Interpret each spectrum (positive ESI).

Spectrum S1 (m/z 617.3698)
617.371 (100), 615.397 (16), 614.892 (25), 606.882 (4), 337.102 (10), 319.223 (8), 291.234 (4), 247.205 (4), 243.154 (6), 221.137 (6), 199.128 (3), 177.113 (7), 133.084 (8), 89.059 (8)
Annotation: Formula: undetermined. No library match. Retention 372 s.

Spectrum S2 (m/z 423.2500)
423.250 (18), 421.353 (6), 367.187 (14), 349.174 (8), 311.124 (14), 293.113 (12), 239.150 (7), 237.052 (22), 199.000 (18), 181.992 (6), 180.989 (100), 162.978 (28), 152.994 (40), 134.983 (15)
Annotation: Likely dibutyl 2-dibutoxyphosphorylbutanedioate, CCCCOC(=O)CC(C(=O)OCCCC)P(=O)(OCCCC)OCCCC (C20H39O7P, [M+H]+). (p = 0.76). Retention 398 s.
Structure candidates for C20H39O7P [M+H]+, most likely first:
- dibutyl 2-dibutoxyphosphorylbutanedioate, CCCCOC(=O)CC(C(=O)OCCCC)P(=O)(OCCCC)OCCCC, p=0.76
- not listed, p=0.24
Peak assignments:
- 423.250 = C20H40O7P+ (precursor)
- 367.187 = C16H32O7P+ (loss of C4H8)
- 311.124 = C12H24O7P+ (loss of C8H16)
- 237.052 = C8H14O6P+ (loss of C12H26O)
- 199.000 = C4H8O7P+
- 180.989 = C4H6O6P+
- 162.978 = C4H4O5P+
- 152.994 = C3H6O5P+
- 134.983 = C3H4O4P+

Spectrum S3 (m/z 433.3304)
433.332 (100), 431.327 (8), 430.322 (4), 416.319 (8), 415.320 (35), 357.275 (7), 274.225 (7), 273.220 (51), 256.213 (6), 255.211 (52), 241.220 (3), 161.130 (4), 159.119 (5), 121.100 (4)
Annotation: Composition C27H45O4+; not identified further. This scan alone may not settle the call. (p = 0.97). Retention 375 s.
Structure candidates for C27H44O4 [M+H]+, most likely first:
- CC1COC(C2(O)OC3CC4C5CCC6CC(O)CCC6(C)C5CCC4(C)C3C2C)C1, p=0.13
- CC1COC2(OC3CC4C5CCC6CC(O)CCC6(C)C5CCC4(C)C3C2C)C1CO, p=0.10
- Barbourgenin, CC1C2C(CC3C4CCC5CC(O)CCC5(C)C4CCC32C)OC12CCC(CO)CO2, p=0.04
- CC1COC2(OC3CC4C5CCC6CC(O)CCC6(C)C5CCC4(C)C3C2C)C(O)C1, p=0.04
- not listed, p=0.69
Peak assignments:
- 415.320 = C27H43O3+ (loss of H2O)
- 273.220 = C19H29O+ (loss of C8H16O3)
- 255.211 = C19H27+ (loss of C8H18O4)
- 121.100 = C9H13+

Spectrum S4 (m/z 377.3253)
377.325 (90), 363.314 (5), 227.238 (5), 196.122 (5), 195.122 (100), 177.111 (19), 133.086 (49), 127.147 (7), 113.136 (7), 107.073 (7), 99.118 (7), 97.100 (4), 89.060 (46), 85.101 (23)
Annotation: Tentatively 2-[2-[2-(2-tridecoxyethoxy)ethoxy]ethoxy]ethanol, CCCCCCCCCCCCCOCCOCCOCCOCCO or a related isomer (C21H44O5, [M+H]+). Class: Organooxygen compounds. This scan alone may not settle the call. (p = 0.51). Retention 394 s.
Structure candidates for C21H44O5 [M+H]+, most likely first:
- 2-[2-[2-(2-tridecoxyethoxy)ethoxy]ethoxy]ethanol, CCCCCCCCCCCCCOCCOCCOCCOCCO, p=0.51
- 2-[2-[2-[2-(11-methyldodecoxy)ethoxy]ethoxy]ethoxy]ethanol, CC(C)CCCCCCCCCCOCCOCCOCCOCCO, p=0.04
- not listed, p=0.45
Peak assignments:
- 377.325 = C21H45O5+ (precursor)
- 195.122 = C8H19O5+ (loss of C13H26)
- 85.101 = C6H13+

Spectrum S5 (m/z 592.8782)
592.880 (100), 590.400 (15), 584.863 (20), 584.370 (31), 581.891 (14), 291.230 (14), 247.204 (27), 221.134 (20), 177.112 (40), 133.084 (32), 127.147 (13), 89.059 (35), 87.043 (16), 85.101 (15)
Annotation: Small ions: 127.147 C9H19+, 89.059 C4H9O2+, 85.101 C6H13+. Formula: undetermined. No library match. Retention 372 s.

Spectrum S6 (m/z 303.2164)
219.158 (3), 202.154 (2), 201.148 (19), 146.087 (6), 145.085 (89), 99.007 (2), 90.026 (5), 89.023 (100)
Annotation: Likely dibutyl 2-butoxybutanedioate, CCCCOC(=O)CC(OCCCC)C(=O)OCCCC (C16H30O5, [M+H]+). (p = 0.72). Retention 397 s.
Structure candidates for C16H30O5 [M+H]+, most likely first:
- dibutyl 2-butoxybutanedioate, CCCCOC(=O)CC(OCCCC)C(=O)OCCCC, p=0.72
- bis(2-methylpropyl) 2-(2-methylpropoxy)butanedioate, CC(C)COC(=O)CC(OCC(C)C)C(=O)OCC(C)C, p=0.03
- not listed, p=0.25
Peak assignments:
- 201.148 = C11H21O3+ (loss of C5H10O2)
- 145.085 = C7H13O3+ (loss of C9H18O2)
- 89.023 = C3H5O3+

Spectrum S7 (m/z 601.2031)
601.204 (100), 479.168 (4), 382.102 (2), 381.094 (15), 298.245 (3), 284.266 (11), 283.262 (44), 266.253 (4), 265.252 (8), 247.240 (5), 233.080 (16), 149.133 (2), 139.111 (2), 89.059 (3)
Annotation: Ion formula probably C32H34NaO10+. This scan alone may not settle the call. Retention 382 s.

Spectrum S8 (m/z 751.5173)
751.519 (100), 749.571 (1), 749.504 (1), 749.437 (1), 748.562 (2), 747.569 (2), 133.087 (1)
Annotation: Ion formula probably C37H76NaO13+. Another ion of the same compound would help confirm this. Retention 385 s.

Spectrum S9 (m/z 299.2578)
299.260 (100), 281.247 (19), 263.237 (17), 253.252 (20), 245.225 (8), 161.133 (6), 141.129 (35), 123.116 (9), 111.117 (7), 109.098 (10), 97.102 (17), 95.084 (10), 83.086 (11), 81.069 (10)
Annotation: Precursor loses H2O to 281.247, 2 H2O to 263.237, CH2O2 to 253.252, 3 H2O to 245.225. Small ions: 111.117 C8H15+, 83.086 C6H11+, 81.069 C6H9+. Formula: undetermined. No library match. Retention 393 s.

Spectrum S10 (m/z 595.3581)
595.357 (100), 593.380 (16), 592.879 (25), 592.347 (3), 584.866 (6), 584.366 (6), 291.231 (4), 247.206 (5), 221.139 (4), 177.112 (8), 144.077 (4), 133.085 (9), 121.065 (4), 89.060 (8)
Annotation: Small ions: 121.065 C8H9O+. Formula: undetermined. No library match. Retention 372 s.

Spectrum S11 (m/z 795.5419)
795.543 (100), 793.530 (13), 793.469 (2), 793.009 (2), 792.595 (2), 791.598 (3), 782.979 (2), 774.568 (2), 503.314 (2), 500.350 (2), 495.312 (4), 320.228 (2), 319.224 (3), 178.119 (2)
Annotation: Ion formula probably C39H80NaO14+. Another ion of the same compound would help confirm this. Retention 379 s.

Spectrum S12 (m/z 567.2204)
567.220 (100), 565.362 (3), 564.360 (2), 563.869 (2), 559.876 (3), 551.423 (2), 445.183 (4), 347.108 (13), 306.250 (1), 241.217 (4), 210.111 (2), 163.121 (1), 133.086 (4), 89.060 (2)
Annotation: Composition C29H36NaO10+; not identified further. This scan alone may not settle the call. (p = 0.95). Retention 374 s.
Peak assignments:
- 567.220 = C29H36NaO10+ (precursor)
- 347.108 = C16H20NaO7+
- 133.086 = C6H13O3+
- 89.060 = C4H9O2+

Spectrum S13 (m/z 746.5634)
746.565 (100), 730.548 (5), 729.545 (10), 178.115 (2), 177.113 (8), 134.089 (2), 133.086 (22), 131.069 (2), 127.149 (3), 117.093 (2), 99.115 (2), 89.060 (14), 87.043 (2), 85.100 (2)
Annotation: Tentatively CCCCCCCCCCCCCOCCOCCOCCOCCOCCOCCOCCOCCOCCOCCOCCOCCO or a related isomer (C37H76O13, [M+NH4]+). Class: Organooxygen compounds. This scan alone may not settle the call. (p = 0.51). Retention 395 s.
Structure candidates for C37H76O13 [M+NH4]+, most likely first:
- CCCCCCCCCCCCCOCCOCCOCCOCCOCCOCCOCCOCCOCCOCCOCCOCCO, p=0.36
- not listed, p=0.64
Peak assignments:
- 746.565 = C37H80NO13+ (precursor)
- 133.086 = C6H13O3+
- 131.069 = C6H11O3+
- 127.149 = C9H19+
- 89.060 = C4H9O2+

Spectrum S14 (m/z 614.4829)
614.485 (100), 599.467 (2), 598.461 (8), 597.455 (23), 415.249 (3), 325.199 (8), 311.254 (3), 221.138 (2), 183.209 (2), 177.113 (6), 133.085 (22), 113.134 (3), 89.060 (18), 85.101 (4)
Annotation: Tentatively CCCCCCCCCCCCCOCCOCCOCCOCCOCCOCCOCCOCCOCCO or a related isomer (C31H64O10, [M+NH4]+). Class: Organooxygen compounds. (p = 0.51). Retention 398 s.
Structure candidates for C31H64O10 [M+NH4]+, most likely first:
- CCCCCCCCCCCCCOCCOCCOCCOCCOCCOCCOCCOCCOCCO, p=0.37
- CC(C)CCCCCCCCCCOCCOCCOCCOCCOCCOCCOCCOCCOCCO, p=0.06
- CCCCCCCCCCC(C)COCCOCCOCCOCCOCCOCCOCCOCCOCCO, p=0.04
- not listed, p=0.53
Peak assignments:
- 614.485 = C31H68NO10+ (precursor)
- 597.455 = C31H65O10+ (loss of NH3)
- 325.199 = C18H29O5+
- 221.138 = C10H21O5+
- 133.085 = C6H13O3+
- 89.060 = C4H9O2+
- 85.101 = C6H13+

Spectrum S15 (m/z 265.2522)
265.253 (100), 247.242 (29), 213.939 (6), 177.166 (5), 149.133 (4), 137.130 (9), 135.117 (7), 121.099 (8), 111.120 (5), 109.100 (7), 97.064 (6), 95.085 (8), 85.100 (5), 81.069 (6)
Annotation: Composition C18H33O+; not identified further. Retention 383 s.

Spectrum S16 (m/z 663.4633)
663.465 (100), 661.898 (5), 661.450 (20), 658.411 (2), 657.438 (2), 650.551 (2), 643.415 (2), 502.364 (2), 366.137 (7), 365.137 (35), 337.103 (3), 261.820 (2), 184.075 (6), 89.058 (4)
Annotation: Ion formula probably C33H68NaO11+. Another ion of the same compound would help confirm this. Retention 380 s.

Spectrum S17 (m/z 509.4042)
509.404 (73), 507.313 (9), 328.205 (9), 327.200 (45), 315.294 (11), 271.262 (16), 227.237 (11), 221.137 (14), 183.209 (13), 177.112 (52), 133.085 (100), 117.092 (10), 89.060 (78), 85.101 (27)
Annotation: Ion C27H57O8+, likely [M+H]+ of C27H56O8; structure open. (p = 0.88). Retention 400 s.
Structure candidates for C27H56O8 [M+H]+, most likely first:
- CCCCCCCCCCCCCOCCOCCOCCOCCOCCOCCOCCO, p=0.27
- CC(C)CCCCCCCCCCOCCOCCOCCOCCOCCOCCOCCO, p=0.11
- not listed, p=0.62
Peak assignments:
- 509.404 = C27H57O8+ (precursor)
- 327.200 = C14H31O8+ (loss of C13H26)
- 271.262 = C17H35O2+
- 227.237 = C15H31O+
- 117.092 = C6H13O2+
- 85.101 = C6H13+

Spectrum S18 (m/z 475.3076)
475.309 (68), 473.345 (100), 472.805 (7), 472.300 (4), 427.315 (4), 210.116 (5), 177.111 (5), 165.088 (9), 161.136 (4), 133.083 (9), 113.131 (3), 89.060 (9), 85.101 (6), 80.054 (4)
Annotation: Small ions: 89.060 C4H9O2+, 85.101 C6H13+. Formula: undetermined. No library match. Retention 380 s.

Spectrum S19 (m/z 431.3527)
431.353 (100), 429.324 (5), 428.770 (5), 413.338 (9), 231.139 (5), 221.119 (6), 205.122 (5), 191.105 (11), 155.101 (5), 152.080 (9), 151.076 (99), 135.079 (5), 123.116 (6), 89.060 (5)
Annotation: Tentative formulas, best first: C28H47O3+, score 0.70; C25H51O3S+, score 0.10. Assuming C28H47O3+: peaks explained: 205.122 C13H17O2+, 151.076 C9H11O2+, 135.079 C9H11O+, 123.116 C9H15+. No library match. Retention 401 s.

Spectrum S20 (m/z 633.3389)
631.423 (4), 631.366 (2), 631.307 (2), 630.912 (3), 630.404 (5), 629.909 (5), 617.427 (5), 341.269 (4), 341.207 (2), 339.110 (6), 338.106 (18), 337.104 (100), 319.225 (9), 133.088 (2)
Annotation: Ion formula probably C36H50NaO8+. (p = 0.67). Retention 379 s.
Peak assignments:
- 337.104 = C18H18NaO5+

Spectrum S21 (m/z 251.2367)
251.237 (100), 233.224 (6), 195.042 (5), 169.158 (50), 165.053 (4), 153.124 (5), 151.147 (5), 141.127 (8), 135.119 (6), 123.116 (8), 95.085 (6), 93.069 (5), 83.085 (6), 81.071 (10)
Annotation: Composition C17H31O+; not identified further. This scan alone may not settle the call. (p = 0.97). Retention 377 s.
Peak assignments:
- 251.237 = C17H31O+ (precursor)
- 169.158 = C11H21O+ (loss of C6H10)
- 151.147 = C11H19+ (loss of C6H12O)
- 141.127 = C9H17O+ (loss of C8H14)
- 95.085 = C7H11+ (loss of C10H20O)
- 93.069 = C7H9+ (loss of C10H22O)
- 83.085 = C6H11+ (loss of C11H20O)

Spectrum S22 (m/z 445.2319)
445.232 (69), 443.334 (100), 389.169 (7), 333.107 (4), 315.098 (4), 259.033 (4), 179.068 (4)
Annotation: Ion formula probably C20H39NaO7P+. Some main peaks are unassigned, so the spectrum may be mixed. Retention 399 s.

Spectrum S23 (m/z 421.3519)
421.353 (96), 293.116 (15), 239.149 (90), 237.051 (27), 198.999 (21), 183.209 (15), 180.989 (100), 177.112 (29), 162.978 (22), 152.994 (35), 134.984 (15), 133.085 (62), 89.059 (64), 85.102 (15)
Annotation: Ion C23H49O6+, likely [M+H]+ of C23H48O6; structure open. Retention 401 s.

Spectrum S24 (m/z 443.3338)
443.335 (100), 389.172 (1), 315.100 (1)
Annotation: Composition C23H48NaO6+; not identified further. Another ion of the same compound would help confirm this. Retention 400 s.

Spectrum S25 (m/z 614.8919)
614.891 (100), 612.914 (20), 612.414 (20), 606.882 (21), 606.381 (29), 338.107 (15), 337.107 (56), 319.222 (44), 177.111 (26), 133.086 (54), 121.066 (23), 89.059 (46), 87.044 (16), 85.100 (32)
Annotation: Small ions: 133.086 C6H13O3+, 89.059 C4H9O2+, 87.044 C4H7O2+. Formula: undetermined. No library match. Retention 372 s.

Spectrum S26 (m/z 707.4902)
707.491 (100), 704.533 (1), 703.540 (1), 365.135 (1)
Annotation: Ion formula probably C35H72NaO12+. Another ion of the same compound would help confirm this. Retention 389 s.

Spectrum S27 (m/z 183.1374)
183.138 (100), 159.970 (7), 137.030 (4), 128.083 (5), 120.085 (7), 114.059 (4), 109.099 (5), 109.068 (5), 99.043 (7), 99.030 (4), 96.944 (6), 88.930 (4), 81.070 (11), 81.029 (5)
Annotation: Ion C11H19O2+, likely [M+H]+ of C11H18O2; structure open. Retention 377 s.

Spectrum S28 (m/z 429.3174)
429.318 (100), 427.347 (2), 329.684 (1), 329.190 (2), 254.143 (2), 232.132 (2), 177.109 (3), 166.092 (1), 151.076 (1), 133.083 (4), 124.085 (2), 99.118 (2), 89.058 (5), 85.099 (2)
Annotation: Ion formula probably C22H46NaO6+. This scan alone may not settle the call. Retention 394 s.

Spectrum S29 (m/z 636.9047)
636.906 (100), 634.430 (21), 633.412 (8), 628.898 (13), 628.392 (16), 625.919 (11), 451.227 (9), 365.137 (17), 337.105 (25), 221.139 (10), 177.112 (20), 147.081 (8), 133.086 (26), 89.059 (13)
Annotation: Small ions: 133.086 C6H13O3+, 89.059 C4H9O2+. Formula: undetermined. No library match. Retention 371 s.

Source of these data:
Source: Homo sapiens
MS platform: maXis
Material: feces
Project: Danone fermentation study
MassIVE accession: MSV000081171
